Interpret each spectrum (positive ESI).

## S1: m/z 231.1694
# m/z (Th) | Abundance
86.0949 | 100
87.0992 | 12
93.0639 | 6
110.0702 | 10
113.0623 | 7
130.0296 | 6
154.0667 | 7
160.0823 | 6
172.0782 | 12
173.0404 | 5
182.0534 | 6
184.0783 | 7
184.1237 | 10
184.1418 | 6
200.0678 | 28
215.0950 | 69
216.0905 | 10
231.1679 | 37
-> The ion is C11H23N2O3+. This scan alone may not settle the call. RT 44 s.

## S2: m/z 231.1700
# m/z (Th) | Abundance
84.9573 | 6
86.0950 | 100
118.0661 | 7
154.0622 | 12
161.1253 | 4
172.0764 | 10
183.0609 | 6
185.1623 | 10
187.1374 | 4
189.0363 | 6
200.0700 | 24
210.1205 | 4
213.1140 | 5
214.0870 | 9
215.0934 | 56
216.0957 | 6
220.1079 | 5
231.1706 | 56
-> The ion is C11H23N2O3+. This scan alone may not settle the call. RT 45 s.

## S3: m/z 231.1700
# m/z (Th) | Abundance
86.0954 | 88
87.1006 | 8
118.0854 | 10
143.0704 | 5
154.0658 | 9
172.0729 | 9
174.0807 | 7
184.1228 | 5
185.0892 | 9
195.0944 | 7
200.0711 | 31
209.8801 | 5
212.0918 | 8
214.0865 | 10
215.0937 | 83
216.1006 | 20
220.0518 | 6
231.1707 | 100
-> The ion is C11H23N2O3+. This scan alone may not settle the call. RT 46 s.

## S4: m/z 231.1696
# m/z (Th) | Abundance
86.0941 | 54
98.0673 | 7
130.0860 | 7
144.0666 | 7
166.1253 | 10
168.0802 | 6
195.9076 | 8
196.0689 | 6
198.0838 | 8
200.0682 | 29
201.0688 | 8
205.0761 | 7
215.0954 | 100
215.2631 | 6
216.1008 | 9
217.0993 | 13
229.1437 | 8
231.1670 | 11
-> The ion is C11H23N2O3+. This scan alone may not settle the call. Some main peaks are unassigned, so the spectrum may be mixed. RT 47 s.

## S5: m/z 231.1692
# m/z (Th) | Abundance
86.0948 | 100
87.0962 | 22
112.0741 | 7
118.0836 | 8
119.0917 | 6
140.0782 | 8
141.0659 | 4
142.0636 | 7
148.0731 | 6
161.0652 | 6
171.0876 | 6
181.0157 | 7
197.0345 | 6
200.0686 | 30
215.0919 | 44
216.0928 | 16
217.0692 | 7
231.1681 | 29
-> Likely formula C11H22N2O3 ([M+H]+, ion C11H23N2O3+). Some main peaks are unassigned, so the spectrum may be mixed. RT 48 s.

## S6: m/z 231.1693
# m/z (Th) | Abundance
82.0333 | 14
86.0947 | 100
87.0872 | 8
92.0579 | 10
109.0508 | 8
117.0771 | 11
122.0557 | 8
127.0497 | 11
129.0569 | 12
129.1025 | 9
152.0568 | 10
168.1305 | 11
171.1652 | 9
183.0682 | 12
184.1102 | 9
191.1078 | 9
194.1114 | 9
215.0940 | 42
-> The ion is C11H23N2O3+. This scan alone may not settle the call. RT 48 s.

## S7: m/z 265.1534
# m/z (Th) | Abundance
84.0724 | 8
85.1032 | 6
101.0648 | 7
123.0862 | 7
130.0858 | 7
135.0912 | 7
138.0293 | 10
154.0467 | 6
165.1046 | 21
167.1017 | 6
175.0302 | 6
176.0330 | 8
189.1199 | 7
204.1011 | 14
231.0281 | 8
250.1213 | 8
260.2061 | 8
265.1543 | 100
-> Ion formula probably C14H21N2O3+. This scan alone may not settle the call. RT 49 s.

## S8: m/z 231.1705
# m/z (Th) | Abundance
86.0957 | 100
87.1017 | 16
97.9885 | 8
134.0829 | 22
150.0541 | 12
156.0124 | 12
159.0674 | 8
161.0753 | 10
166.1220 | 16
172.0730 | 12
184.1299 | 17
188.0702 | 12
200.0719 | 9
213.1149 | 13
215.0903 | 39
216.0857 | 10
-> Likely formula C11H22N2O3 ([M+H]+, ion C11H23N2O3+). This scan alone may not settle the call. Confidence 0.77. RT 49 s.
Assigned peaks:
  86.0957 = C5H12N+
  134.0829 = C8H10N2+•
  166.1220 = C10H16NO+ loss of CH7NO2

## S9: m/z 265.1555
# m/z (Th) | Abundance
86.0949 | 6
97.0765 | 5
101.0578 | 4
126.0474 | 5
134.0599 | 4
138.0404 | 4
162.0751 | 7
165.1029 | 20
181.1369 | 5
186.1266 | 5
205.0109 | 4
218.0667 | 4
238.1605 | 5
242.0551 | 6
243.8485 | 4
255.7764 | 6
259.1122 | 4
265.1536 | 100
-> Ion formula probably C14H21N2O3+. This scan alone may not settle the call. RT 49 s.

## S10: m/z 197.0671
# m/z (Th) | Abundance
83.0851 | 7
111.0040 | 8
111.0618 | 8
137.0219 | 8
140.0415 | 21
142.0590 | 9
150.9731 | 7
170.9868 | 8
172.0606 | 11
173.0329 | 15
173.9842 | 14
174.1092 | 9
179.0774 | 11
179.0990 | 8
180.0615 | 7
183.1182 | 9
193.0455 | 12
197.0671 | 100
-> The ion is C7H9N4O3+. This scan alone may not settle the call. RT 52 s.

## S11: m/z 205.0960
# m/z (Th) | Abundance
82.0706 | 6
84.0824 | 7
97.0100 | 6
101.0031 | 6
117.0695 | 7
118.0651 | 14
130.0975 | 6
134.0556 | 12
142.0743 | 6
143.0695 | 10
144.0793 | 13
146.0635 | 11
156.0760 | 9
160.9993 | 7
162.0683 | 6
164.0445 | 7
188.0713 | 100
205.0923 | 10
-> Ion formula probably C11H13N2O2+. RT 52 s.

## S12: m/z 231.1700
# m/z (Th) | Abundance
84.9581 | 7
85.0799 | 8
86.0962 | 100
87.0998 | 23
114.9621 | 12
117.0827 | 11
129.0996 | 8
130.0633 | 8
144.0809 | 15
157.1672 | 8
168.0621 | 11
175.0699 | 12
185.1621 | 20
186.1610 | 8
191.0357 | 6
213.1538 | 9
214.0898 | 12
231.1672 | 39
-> Likely formula C11H22N2O3 ([M+H]+, ion C11H23N2O3+). RT 54 s.

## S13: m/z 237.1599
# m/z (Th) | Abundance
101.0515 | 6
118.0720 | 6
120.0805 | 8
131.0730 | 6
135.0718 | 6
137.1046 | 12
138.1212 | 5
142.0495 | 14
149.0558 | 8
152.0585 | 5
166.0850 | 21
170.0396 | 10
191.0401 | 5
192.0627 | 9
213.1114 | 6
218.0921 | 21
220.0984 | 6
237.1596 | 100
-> Ion formula probably C13H21N2O2+. RT 56 s.

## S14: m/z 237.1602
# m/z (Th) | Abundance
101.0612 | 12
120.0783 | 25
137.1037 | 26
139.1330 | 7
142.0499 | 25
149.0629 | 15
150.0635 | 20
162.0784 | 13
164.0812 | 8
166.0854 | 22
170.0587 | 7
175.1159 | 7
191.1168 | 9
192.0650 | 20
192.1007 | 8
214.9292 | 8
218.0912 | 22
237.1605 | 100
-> Ion formula probably C13H21N2O2+. This scan alone may not settle the call. RT 57 s.

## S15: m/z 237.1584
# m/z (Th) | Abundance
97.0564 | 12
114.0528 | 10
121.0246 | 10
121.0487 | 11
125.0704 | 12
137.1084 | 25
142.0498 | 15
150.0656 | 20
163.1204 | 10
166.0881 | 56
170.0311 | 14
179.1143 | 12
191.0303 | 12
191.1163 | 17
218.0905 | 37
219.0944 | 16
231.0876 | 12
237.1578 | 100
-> Ion formula probably C13H21N2O2+. This scan alone may not settle the call. RT 57 s.

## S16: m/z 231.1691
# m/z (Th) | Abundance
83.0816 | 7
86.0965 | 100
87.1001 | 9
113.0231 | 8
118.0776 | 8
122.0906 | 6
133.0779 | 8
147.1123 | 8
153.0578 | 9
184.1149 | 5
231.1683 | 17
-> Likely formula C11H22N2O3 ([M+H]+, ion C11H23N2O3+). Confidence 0.93. RT 57 s.
Structure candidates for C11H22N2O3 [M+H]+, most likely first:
  CCCCNCC(=O)NC(C(=O)O)C(C)C: 0.06
  Leucylvaline, CC(C)CC(N)C(=O)NC(C(=O)O)C(C)C: 0.04
  not listed: 0.90
Assigned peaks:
  86.0965 = C5H12N+
  113.0231 = C5H5O3+
  147.1123 = C6H15N2O2+ loss of C5H8O
  231.1683 = C11H23N2O3+ precursor

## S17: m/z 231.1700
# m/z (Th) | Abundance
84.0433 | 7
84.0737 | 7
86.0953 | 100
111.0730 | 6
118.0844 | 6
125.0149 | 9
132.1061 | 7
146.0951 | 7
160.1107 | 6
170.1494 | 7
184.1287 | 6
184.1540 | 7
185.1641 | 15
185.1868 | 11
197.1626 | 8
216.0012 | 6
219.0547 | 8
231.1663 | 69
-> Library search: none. Ranked ion formulas (unconfirmed): C11H23N2O3+, score 0.63. Top candidate: [M+H]+ of C11H22N2O3. Assuming C11H23N2O3+: fragments: 185.1641 C10H21N2O+, 160.1107 C11H14N+, 146.0951 C10H12N+, 86.0953 C5H12N+, 84.0433 C4H6NO+. Losses from the precursor: CH2O2 to 185.1641. RT 58 s.

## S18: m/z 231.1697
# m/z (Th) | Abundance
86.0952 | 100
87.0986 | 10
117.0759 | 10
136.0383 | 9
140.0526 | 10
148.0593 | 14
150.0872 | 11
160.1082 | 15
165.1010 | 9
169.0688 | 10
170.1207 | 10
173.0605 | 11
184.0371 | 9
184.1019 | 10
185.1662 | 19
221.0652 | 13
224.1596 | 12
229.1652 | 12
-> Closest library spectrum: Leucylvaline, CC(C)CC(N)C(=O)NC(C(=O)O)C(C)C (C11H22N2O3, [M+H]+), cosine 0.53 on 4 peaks; too weak to name it. Ranked ion formulas (unconfirmed): C11H23N2O3+, score 0.15. Fragments with one fitting formula: 86.0952 C5H12N+. Possible markers: 86.0952 (leucine or isoleucine immonium). RT 59 s.

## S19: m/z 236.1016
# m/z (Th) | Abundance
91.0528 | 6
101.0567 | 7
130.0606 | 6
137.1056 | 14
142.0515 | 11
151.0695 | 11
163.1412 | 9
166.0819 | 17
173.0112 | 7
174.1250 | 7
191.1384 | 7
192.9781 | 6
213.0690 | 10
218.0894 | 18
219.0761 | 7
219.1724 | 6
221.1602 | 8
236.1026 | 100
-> Ion formula probably C11H14N3O3+. This scan alone may not settle the call. RT 60 s.

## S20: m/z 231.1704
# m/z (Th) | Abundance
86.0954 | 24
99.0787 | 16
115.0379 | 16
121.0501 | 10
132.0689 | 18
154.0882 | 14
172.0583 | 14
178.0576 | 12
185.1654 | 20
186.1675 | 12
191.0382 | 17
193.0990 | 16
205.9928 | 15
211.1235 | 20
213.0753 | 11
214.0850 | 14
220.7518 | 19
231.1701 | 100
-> Ion formula probably C11H23N2O3+. RT 69 s.

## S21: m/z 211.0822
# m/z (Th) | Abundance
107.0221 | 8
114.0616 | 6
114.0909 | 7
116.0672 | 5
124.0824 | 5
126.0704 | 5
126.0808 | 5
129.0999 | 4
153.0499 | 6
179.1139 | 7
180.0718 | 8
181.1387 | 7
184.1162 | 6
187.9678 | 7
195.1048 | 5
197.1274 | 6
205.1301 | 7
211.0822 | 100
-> The ion is C8H11N4O3+. This scan alone may not settle the call. RT 70 s.

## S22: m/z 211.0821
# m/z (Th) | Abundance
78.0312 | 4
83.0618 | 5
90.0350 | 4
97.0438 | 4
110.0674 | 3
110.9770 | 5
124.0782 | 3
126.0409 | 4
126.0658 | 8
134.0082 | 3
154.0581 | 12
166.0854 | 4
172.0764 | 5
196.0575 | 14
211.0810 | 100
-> [M+H]+ of C8H10N4O3; a weak lead is 1,3,7-trimethyluric acid, Cn1c(=O)c2c(nc(O)n2C)n(C)c1=O or something close to it. RT 80 s.

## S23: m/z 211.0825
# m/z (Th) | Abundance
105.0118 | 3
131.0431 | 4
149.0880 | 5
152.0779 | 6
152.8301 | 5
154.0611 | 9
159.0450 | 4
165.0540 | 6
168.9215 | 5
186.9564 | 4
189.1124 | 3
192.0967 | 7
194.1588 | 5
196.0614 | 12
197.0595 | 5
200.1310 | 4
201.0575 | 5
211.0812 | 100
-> Ion formula probably C8H11N4O3+. RT 82 s.

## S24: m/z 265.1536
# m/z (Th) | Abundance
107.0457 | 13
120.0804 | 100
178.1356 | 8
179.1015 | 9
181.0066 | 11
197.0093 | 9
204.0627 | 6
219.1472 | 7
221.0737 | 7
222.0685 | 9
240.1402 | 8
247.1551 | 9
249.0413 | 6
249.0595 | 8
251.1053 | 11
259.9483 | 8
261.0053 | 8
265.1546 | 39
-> Likely formula C14H20N2O3 ([M+H]+, ion C14H21N2O3+). This scan alone may not settle the call. Confidence 0.92. RT 93 s.
Structure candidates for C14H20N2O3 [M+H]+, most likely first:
  Phenylalanylvaline, CC(C)C(NC(=O)C(N)Cc1ccccc1)C(=O)O: 0.18
  not listed: 0.82
Assigned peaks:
  107.0457 = C2H7N2O3+
  120.0804 = C8H10N+
  219.1472 = C13H19N2O+ loss of CH2O2
  265.1546 = C14H21N2O3+ precursor

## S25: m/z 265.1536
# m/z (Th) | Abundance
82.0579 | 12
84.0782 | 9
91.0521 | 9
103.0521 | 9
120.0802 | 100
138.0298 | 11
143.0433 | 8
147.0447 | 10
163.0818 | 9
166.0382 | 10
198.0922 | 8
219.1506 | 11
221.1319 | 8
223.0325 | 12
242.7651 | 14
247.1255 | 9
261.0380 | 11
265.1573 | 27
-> [M+H]+ of C14H20N2O3; a weak lead is Phenylalanylvaline, CC(C)C(NC(=O)C(N)Cc1ccccc1)C(=O)O or something close to it. This scan alone may not settle the call. Confidence 0.55. RT 94 s.
Structure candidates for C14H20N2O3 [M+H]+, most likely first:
  Phenylalanylvaline, CC(C)C(NC(=O)C(N)Cc1ccccc1)C(=O)O: 0.33
  not listed: 0.67
Assigned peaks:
  120.0802 = C8H10N+
  138.0298 = C7H6O3+•

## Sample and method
Species: Homo sapiens
Instrument: maXis
Clinical group: healthy
Extract: methanol-water (1:1)
Material: feces
Method: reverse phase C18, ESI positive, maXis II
Study: twin study
